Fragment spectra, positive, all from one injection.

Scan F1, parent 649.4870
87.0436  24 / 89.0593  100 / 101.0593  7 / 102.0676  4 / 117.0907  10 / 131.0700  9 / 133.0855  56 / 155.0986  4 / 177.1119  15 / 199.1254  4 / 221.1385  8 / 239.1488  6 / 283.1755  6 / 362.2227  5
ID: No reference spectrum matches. No formula scored well. Fragments with one fitting formula: 131.0700 C6H11O3+, 117.0907 C6H13O2+, 101.0593 C5H9O2+, 89.0593 C4H9O2+, 87.0436 C4H7O2+. Possible markers: 89.0593 (polyethylene glycol unit). tR 13.5 min.

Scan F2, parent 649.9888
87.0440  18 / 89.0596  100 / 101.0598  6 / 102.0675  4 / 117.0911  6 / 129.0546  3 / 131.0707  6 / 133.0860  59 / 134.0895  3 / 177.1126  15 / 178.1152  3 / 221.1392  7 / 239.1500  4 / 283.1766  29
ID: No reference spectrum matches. No formula scored well. Fragments with one fitting formula: 131.0707 C6H11O3+, 117.0911 C6H13O2+, 101.0598 C5H9O2+, 89.0596 C4H9O2+, 87.0440 C4H7O2+. Possible markers: 89.0596 (polyethylene glycol unit). tR 13.5 min.

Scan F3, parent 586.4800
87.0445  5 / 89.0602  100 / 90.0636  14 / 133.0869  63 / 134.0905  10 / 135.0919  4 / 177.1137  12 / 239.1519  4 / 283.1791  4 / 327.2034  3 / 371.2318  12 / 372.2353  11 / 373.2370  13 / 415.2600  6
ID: Best ion formula, uncertain: C30H66NO9+. What was isolated is the M+2 isotope of that ion. (p = 0.61). tR 13.6 min.

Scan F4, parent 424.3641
89.0594  100 / 133.0856  56 / 151.0962  6 (C6H15O4+) / 177.1121  7 / 195.1223  8 (C8H19O5+) / 239.1490  59 (C10H23O6+)
ID: Likely Laureth-5, CCCCCCCCCCCCOCCOCCOCCOCCOCCO or a close isomer (C22H46O6, [M+NH4]+). Class: Organooxygen compounds. (p = 0.78). tR 13.8 min.
Possible structures for C22H46O6 [M+NH4]+ (probability): Laureth-5, CCCCCCCCCCCCOCCOCCOCCOCCOCCO (0.24); CCCCCCCCCCC(C)OCCOCCOCCOCCOCCO (0.17); CCCCCCCCCC(CC)OCCOCCOCCOCCOCCO (0.09); CCCCCCCC(CCCC)OCCOCCOCCOCCOCCO (0.04); other (0.46)

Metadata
Species: Burkholderia
Instrument: Orbitrap ID-X
Extract: XAD resin
Genotype: empty vector control
Method: Orbitrap ID-X LC-MS/MS
Study: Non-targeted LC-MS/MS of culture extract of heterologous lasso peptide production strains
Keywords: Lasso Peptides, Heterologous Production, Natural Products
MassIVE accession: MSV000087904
